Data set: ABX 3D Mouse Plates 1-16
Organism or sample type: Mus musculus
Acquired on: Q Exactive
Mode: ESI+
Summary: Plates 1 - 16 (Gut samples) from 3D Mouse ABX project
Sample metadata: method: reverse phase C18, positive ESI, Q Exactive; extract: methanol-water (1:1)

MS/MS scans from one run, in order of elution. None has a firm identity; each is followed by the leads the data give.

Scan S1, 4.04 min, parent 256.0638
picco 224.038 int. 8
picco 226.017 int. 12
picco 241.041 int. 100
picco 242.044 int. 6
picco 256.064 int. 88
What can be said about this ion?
Formula candidates: C11H14NO4S+ (81% of fragment height). The first would be C11H13NO4S as [M+H]+. If C11H14NO4S+: main product ions: 226.017 C9H8NO4S+, 224.038 C10H10NO3S+.

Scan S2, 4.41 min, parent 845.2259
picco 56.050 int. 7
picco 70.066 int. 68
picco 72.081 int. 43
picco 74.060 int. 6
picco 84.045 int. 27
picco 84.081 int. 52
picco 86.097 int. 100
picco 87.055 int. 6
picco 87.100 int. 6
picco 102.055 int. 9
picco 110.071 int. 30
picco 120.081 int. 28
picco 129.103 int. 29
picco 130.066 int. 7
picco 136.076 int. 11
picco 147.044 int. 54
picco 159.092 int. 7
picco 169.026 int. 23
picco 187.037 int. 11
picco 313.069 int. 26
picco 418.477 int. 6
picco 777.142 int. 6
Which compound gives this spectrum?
Fragments with one fitting formula: 159.092 C10H11N2+, 136.076 C8H10NO+, 130.066 C9H8N+, 129.103 C6H13N2O+, 120.081 C8H10N+, 110.071 C5H8N3+, 102.055 C4H8NO2+, 87.055 C3H7N2O+, 86.097 C5H12N+, 84.081 C5H10N+, 84.045 C4H6NO+, 74.060 C3H8NO+, 72.081 C4H10N+, 70.066 C4H8N+, 56.050 C3H6N+.

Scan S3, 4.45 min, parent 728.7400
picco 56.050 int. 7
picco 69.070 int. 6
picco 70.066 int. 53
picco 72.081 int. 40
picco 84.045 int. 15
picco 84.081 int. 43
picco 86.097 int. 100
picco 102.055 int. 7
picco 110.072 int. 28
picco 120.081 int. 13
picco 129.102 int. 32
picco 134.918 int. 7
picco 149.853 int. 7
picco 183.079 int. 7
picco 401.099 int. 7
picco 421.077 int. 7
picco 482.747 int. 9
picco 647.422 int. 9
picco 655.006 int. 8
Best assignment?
Formula candidates: C48H94N3O+ (72% of fragment height). Fragments with one fitting formula: 129.102 C6H13N2O+, 120.081 C8H10N+, 110.072 C5H8N3+, 102.055 C4H8NO2+, 86.097 C5H12N+, 84.081 C5H10N+, 84.045 C4H6NO+, 72.081 C4H10N+, 70.066 C4H8N+, 69.070 C5H9+, 56.050 C3H6N+.

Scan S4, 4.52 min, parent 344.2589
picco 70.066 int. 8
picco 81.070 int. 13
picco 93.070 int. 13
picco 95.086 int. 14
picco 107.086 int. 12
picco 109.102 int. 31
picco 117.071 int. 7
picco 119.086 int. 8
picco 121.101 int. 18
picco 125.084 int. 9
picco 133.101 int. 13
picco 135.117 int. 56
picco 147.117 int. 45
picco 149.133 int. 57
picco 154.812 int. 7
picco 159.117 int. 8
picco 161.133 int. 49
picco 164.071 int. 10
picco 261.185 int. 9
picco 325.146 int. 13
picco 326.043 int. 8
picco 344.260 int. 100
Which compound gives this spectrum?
Tentative composition C22H34NO2+. Another ion of the same compound would help confirm this.
Assigned peaks: m/z 70.066 C4H8N+ | m/z 81.070 C6H9+ | m/z 93.070 C7H9+ | m/z 95.086 C7H11+ | m/z 107.086 C8H11+ | m/z 109.102 C8H13+ | m/z 117.071 C9H9+ | m/z 119.086 C9H11+ | m/z 121.101 C9H13+ | m/z 133.101 C10H13+ | m/z 135.117 C10H15+ | m/z 147.117 C11H15+ | m/z 149.133 C11H17+ | m/z 159.117 C12H15+ | m/z 161.133 C12H17+ | m/z 164.071 C9H10NO2+ | m/z 261.185 C17H25O2+ (C5H9N lost) | m/z 344.260 C22H34NO2+ precursor

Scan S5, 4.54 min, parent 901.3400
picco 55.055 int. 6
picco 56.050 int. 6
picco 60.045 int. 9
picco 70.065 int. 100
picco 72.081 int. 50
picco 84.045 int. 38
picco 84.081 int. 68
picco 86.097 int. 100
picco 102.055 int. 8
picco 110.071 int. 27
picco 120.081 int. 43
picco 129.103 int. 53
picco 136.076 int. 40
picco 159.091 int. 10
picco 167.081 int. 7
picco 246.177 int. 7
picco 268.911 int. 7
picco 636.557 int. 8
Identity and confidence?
Fragments with one fitting formula: 159.091 C10H11N2+, 136.076 C8H10NO+, 129.103 C6H13N2O+, 120.081 C8H10N+, 110.071 C5H8N3+, 102.055 C4H8NO2+, 86.097 C5H12N+, 84.081 C5H10N+, 84.045 C4H6NO+, 72.081 C4H10N+, 70.065 C4H8N+, 60.045 C2H6NO+, 56.050 C3H6N+, 55.055 C4H7+.

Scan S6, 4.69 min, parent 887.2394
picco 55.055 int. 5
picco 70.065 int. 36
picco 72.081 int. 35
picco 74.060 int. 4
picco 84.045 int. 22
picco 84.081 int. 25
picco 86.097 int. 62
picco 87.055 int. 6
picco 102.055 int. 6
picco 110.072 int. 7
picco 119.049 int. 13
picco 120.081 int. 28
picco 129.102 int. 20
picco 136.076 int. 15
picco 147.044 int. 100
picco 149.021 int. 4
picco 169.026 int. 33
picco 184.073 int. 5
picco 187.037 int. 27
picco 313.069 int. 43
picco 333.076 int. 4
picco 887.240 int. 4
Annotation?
Fragments with one fitting formula: 136.076 C8H10NO+, 129.102 C6H13N2O+, 120.081 C8H10N+, 102.055 C4H8NO2+, 87.055 C3H7N2O+, 86.097 C5H12N+, 84.081 C5H10N+, 84.045 C4H6NO+, 72.081 C4H10N+, 70.065 C4H8N+.

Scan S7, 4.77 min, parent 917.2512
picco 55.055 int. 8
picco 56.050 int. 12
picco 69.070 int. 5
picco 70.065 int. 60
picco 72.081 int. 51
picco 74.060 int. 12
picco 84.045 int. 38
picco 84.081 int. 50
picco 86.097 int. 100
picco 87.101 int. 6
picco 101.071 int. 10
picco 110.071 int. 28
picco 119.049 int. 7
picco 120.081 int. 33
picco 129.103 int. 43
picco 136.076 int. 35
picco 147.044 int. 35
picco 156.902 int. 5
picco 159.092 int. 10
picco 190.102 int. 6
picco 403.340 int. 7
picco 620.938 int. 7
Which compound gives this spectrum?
Fragments with one fitting formula: 159.092 C10H11N2+, 136.076 C8H10NO+, 129.103 C6H13N2O+, 120.081 C8H10N+, 110.071 C5H8N3+, 101.071 C4H9N2O+, 86.097 C5H12N+, 84.081 C5H10N+, 84.045 C4H6NO+, 74.060 C3H8NO+, 72.081 C4H10N+, 70.065 C4H8N+, 69.070 C5H9+, 56.050 C3H6N+, 55.055 C4H7+.

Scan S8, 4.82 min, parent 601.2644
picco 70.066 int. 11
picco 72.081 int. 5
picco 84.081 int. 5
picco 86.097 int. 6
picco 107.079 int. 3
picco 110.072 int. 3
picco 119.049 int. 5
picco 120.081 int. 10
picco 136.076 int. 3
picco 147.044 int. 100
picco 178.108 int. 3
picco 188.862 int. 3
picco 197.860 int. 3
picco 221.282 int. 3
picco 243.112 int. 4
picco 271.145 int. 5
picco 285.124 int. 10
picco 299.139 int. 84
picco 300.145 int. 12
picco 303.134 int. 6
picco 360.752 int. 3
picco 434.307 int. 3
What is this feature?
Fragments with one fitting formula: 120.081 C8H10N+, 86.097 C5H12N+, 72.081 C4H10N+, 70.066 C4H8N+.

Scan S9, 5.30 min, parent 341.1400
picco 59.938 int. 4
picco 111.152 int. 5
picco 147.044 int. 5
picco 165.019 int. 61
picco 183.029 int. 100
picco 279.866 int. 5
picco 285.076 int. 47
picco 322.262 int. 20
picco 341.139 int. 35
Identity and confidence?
Likely 6-Prenylnaringenin, CC(C)=CCc1c(O)cc2c(c1O)C(=O)CC(c1ccc(O)cc1)O2 or a close isomer (C20H20O5, [M+H]+). Class: Flavonoids.
Assigned peaks: m/z 147.044 C9H7O2+ | m/z 165.019 C8H5O4+ | m/z 183.029 C8H7O5+ | m/z 285.076 C16H13O5+ (C4H8 lost) | m/z 341.139 C20H21O5+ precursor
Possible structures for C20H20O5 [M+H]+ (probability): 8-Prenylnaringenin, CC(C)=CCc1c(O)cc(O)c2c1OC(c1ccc(O)cc1)CC2=O (0.30) | 6-Prenylnaringenin, CC(C)=CCc1c(O)cc2c(c1O)C(=O)CC(c1ccc(O)cc1)O2 (0.21) | other (0.49)

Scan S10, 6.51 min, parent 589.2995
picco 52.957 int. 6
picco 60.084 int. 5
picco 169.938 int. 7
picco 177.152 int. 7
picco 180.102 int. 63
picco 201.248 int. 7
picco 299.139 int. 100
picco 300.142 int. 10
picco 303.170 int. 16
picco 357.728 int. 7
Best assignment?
[M+H]+ of C33H40N4O6; a weak lead is C=CC1=C(C)C(Cc2[nH]c(Cc3[nH]c(C=C4NC(=O)C(C)=C4CC)c(C)c3CCC(=O)O)c(CCC(=O)O)c2C)NC1=O or something close to it. Class: Tetrapyrroles and derivatives.
Assigned peaks: m/z 180.102 C10H14NO2+ | m/z 299.139 C17H19N2O3+ | m/z 303.170 C17H23N2O3+

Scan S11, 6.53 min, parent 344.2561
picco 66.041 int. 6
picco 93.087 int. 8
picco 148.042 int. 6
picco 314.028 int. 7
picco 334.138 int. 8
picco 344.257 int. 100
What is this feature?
The ion is C20H35NNaO2+. Another ion of the same compound would help confirm this.

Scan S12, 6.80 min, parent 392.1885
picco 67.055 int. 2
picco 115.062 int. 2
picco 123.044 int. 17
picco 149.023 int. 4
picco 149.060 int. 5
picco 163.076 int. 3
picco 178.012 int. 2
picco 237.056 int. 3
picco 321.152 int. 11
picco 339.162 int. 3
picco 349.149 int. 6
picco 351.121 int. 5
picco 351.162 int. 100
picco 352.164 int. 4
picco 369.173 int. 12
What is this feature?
Formula candidates: C21H30NO4S+ (68% of fragment height); C15H31NNaO9+ (73% of fragment height).

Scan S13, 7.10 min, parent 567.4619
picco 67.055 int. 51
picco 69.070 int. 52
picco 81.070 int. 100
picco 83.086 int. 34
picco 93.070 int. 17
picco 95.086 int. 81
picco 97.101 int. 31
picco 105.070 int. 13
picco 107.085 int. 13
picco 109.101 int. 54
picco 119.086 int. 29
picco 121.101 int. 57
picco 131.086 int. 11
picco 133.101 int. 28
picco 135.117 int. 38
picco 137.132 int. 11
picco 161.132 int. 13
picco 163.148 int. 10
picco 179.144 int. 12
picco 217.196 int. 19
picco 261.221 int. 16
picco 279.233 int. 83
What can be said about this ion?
Tentative composition C34H63O6+.
Assigned peaks: m/z 67.055 C5H7+ | m/z 69.070 C5H9+ | m/z 81.070 C6H9+ | m/z 83.086 C6H11+ | m/z 93.070 C7H9+ | m/z 95.086 C7H11+ | m/z 97.101 C7H13+ | m/z 105.070 C8H9+ | m/z 107.085 C8H11+ | m/z 109.101 C8H13+ | m/z 119.086 C9H11+ | m/z 121.101 C9H13+ | m/z 131.086 C10H11+ | m/z 133.101 C10H13+ | m/z 135.117 C10H15+ | m/z 137.132 C10H17+ | m/z 161.132 C12H17+ | m/z 163.148 C12H19+ | m/z 217.196 C16H25+ | m/z 261.221 C18H29O+ | m/z 279.233 C18H31O2+
